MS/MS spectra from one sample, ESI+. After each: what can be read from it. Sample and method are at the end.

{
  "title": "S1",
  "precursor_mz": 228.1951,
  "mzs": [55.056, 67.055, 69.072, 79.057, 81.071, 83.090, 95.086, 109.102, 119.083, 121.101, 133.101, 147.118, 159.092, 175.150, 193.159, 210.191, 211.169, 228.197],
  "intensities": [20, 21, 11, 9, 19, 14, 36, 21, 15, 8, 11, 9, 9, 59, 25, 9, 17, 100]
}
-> Ion formula C13H26NO2+; adduct and structure open. tR 203 s.

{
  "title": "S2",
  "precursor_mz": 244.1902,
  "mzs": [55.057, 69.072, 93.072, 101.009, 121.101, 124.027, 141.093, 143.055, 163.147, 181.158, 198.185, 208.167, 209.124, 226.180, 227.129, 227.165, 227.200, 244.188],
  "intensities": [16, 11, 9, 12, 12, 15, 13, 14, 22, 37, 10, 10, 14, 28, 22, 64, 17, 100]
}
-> Precursor loses NH3 to 227.165, H2O to 226.180, CH2O2 to 198.185. tR 203 s.

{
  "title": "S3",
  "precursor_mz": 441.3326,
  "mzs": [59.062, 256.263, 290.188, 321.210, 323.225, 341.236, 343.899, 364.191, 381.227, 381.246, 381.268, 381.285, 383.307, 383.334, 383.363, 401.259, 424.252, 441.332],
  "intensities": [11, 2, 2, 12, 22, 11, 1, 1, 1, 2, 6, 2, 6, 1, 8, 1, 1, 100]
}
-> Ion formula probably C27H46NaO3+. This ion alone may not settle the call. tR 194 s.

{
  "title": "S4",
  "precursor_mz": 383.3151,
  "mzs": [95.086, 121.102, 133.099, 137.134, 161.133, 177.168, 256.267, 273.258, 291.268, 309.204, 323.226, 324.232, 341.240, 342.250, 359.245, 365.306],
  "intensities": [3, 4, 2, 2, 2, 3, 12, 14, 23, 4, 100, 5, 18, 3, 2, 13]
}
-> Ion formula C23H43O4+; adduct and structure open. This ion alone may not settle the call. tR 198 s.

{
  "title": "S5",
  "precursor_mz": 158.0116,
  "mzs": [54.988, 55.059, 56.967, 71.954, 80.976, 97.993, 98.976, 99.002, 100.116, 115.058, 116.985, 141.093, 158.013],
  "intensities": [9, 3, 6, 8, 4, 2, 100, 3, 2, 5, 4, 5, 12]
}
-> Likely inorganic or metal-containing ion. Estimated probability 0.80. tR 185 s.

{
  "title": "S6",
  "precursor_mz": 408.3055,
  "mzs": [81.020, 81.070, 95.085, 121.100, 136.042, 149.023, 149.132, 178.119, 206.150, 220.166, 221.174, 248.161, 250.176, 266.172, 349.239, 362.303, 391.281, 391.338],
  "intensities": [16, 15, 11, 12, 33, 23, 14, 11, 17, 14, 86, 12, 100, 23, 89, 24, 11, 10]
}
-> Precursor loses NH3 to 391.281. Low-mass fragments fit 149.132 C11H17+, 95.085 C7H11+, 81.070 C6H9+. tR 204 s.

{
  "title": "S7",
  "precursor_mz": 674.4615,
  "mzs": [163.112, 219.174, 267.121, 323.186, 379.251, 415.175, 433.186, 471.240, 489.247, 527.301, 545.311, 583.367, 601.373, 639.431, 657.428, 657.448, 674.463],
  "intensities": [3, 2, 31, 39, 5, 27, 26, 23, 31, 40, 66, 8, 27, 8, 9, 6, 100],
  "ann": ["C11H15O+", "", "C14H19O5+", "C18H27O5+", "", "", "C23H29O8+", "", "C27H37O8+ loss of C12H27N", "", "C31H45O8+ loss of C8H19N", "", "C35H53O8+ loss of C4H11N", "", "", "", "C39H64NO8+ (precursor)"]
}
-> Likely CC(C)(C)c1cc(CCC(=O)OCC(CO)(CO)COC(=O)CCc2cc(C(C)(C)C)c(O)c(C(C)(C)C)c2)cc(C(C)(C)C)c1O (C39H60O8, [M+NH4]+). Likely class: Benzene and substituted derivatives. Estimated probability 0.71. tR 160 s.
Ranked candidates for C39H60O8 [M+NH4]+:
  0.71 CC(C)(C)c1cc(CCC(=O)OCC(CO)(CO)COC(=O)CCc2cc(C(C)(C)C)c(O)c(C(C)(C)C)c2)cc(C(C)(C)C)c1O
  0.29 none of these

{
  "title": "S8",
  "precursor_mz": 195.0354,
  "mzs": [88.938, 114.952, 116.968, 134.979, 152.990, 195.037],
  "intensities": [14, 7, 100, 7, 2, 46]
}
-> Likely inorganic or metal-containing ion. Estimated probability 0.80. tR 193 s.

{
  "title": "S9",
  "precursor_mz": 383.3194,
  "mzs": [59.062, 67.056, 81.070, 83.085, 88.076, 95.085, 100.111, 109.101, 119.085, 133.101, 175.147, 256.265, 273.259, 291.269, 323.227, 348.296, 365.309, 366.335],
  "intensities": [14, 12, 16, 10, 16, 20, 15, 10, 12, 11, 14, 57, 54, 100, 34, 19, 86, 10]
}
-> Precursor loses H2O to 365.309. Low-mass fragments fit 133.101 C10H13+, 119.085 C9H11+, 109.101 C8H13+, 95.085 C7H11+, 88.076 C4H10NO+, 83.085 C6H11+, 81.070 C6H9+. tR 186 s.

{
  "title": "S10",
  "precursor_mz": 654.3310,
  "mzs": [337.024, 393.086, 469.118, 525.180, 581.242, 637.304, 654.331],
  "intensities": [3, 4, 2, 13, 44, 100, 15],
  "ann": ["", "", "", "C25H35O8P2+ loss of C8H19N", "C29H43O8P2+ loss of C4H11N", "C33H51O8P2+ loss of NH3", "C33H54NO8P2+ (precursor)"]
}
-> [M+NH4]+ of C33H50O8P2; best candidate, uncertain: CC(C)(C)c1ccc(OP2(=O)OCC3(CO2)COP(=O)(Oc2ccc(C(C)(C)C)cc2C(C)(C)C)OC3)c(C(C)(C)C)c1. Estimated probability 0.63. tR 159 s.
Ranked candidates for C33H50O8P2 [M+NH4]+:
  0.63 CC(C)(C)c1ccc(OP2(=O)OCC3(CO2)COP(=O)(Oc2ccc(C(C)(C)C)cc2C(C)(C)C)OC3)c(C(C)(C)C)c1
  0.37 none of these

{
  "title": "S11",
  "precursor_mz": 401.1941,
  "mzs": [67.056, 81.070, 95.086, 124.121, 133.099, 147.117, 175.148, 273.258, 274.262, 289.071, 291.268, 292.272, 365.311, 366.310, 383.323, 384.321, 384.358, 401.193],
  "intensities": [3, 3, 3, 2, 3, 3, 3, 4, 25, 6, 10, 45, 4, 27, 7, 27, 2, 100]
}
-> Low-mass fragments fit 147.117 C11H15+, 95.086 C7H11+, 81.070 C6H9+. tR 199 s.

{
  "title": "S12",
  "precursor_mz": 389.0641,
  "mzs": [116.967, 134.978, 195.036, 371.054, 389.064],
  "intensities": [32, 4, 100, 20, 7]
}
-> Possibly a dimer of the ion at 195.036. Precursor loses H2O to 371.054. tR 203 s.

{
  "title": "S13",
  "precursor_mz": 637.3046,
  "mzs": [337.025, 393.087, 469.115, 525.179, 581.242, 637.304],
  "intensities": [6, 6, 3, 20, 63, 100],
  "ann": ["", "C15H23O8P2+", "", "C25H35O8P2+ loss of C8H16", "C29H43O8P2+ loss of C4H8", "C33H51O8P2+ (precursor)"]
}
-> Ion formula probably C33H51O8P2+. This ion alone may not settle the call. Estimated probability 0.76. tR 160 s.

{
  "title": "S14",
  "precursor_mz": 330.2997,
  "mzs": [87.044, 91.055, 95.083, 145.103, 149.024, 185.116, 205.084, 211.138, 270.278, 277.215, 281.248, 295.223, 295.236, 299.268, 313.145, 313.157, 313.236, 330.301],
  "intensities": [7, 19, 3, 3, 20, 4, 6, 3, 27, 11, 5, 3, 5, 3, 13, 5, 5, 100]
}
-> Ion formula probably C19H40NO3+. The call may need more than this one scan. tR 152 s.

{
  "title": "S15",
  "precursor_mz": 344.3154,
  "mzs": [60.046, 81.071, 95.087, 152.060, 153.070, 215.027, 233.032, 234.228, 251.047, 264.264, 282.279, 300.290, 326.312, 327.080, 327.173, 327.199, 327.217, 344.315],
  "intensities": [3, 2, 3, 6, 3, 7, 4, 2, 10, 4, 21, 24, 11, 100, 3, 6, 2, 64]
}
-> Ion formula probably C20H42NO3+. Some main peaks are unassigned, so the spectrum may be mixed. tR 157 s.

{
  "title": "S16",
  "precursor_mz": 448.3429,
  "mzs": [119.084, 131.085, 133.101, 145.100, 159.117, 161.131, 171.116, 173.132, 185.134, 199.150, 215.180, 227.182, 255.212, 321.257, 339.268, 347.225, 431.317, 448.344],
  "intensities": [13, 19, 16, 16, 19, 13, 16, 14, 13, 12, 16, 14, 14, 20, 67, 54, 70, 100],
  "ann": ["", "C10H11+", "C10H13+", "", "C12H15+", "", "C13H15+", "C13H17+", "C14H17+", "", "C16H23+", "", "C19H27+ loss of C8H19NO4", "C24H33+ loss of C3H13NO4", "C24H35O+ loss of C3H11NO3", "", "C27H43O4+ loss of NH3", "C27H46NO4+ (precursor)"]
}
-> Probably MG 24:6, C27H42O4, as [M+NH4]+. Estimated probability 0.71. tR 168 s.

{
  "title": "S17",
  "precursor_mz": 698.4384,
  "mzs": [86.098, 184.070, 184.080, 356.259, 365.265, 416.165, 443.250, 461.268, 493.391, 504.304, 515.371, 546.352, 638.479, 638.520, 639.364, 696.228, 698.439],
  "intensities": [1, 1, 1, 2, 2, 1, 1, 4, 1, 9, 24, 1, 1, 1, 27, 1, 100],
  "ann": ["", "", "", "C23H34NO2+", "C20H38NaO4+", "", "", "C23H42O7P+", "C30H53O5+", "", "", "", "", "", "C32H57NaO9P+ loss of C3H9N", "", "C35H66NNaO9P+ (precursor)"]
}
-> Ion formula probably C35H66NNaO9P+. tR 151 s.

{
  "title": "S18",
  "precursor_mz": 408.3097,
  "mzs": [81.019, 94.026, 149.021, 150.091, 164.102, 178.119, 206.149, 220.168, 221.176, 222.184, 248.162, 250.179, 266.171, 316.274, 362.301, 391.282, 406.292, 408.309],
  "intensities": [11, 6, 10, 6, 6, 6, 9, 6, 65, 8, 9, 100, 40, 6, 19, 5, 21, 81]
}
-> No confident match or formula. tR 188 s.

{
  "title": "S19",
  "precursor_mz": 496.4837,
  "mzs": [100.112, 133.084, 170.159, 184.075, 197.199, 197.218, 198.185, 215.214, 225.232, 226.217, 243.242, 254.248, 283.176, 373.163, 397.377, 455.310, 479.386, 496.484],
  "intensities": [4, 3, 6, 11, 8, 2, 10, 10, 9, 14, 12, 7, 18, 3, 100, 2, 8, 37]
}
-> Formula candidates: C30H62N3O2+, score 0.14. tR 204 s.

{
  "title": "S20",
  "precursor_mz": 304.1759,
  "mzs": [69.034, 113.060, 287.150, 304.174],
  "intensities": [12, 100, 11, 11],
  "ann": ["C4H5O+", "C6H9O2+ loss of C8H17NO4", "C14H23O6+ loss of NH3", "C14H26NO6+ (precursor)"]
}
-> Tentatively C=C(C)C(=O)OCCOCCOCCOC(=O)C(=C)C or a related isomer (C14H22O6, [M+NH4]+). Likely class: Carboxylic acids and derivatives. Estimated probability 0.52. tR 213 s.
Ranked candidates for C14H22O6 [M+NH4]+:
  0.47 C=C(C)C(=O)OCCOCCOCCOC(=O)C(=C)C
  0.53 none of these

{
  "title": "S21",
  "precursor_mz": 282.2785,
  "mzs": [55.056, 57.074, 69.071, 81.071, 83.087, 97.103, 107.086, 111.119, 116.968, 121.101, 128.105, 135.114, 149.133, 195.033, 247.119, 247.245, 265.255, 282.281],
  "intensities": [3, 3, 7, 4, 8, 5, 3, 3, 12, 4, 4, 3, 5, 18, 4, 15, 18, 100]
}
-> Ion C18H36NO+, likely [M+H]+ of C18H35NO; structure open. tR 167 s.

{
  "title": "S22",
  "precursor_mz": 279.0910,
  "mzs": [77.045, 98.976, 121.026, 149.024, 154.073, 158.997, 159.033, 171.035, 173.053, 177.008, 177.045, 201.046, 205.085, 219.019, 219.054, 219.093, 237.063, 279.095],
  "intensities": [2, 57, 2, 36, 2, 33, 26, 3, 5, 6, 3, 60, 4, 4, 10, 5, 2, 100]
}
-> Likely metal adduct ion. Estimated probability 0.56. tR 198 s.

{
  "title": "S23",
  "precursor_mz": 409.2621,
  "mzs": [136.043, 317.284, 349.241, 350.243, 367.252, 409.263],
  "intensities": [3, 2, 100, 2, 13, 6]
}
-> Precursor loses C2H2O to 367.252, C2H4O2 to 349.241. tR 206 s.

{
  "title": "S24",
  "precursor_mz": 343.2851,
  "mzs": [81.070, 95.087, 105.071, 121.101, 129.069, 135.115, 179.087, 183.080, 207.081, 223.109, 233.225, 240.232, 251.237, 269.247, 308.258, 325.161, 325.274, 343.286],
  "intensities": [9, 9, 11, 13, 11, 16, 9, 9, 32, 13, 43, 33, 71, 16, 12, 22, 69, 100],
  "ann": ["C6H9+", "", "C8H9+", "C9H13+", "", "", "", "", "", "", "C17H29+ loss of C3H10O4", "", "C17H31O+ loss of C3H8O3", "C17H33O2+ loss of C3H6O2", "", "", "C20H37O3+ loss of H2O", "C20H39O4+ (precursor)"]
}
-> Ion formula probably C20H39O4+. This ion alone may not settle the call. Estimated probability 0.68. tR 145 s.

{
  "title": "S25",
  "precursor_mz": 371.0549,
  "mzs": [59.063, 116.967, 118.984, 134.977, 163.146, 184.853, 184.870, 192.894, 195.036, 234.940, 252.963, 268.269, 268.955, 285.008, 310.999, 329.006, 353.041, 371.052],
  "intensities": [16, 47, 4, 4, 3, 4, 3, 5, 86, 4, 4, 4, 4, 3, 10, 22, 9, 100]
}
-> Likely metal adduct ion. Estimated probability 0.78. tR 214 s.

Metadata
Source: Homo sapiens
Sample: strain: Huh-7; material: cultured liver cells; method: positive mode QTOF
Title: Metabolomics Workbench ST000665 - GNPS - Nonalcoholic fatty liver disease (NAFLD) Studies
Keywords: Metabolomics Workbench, ST000665, MS analysis
Repository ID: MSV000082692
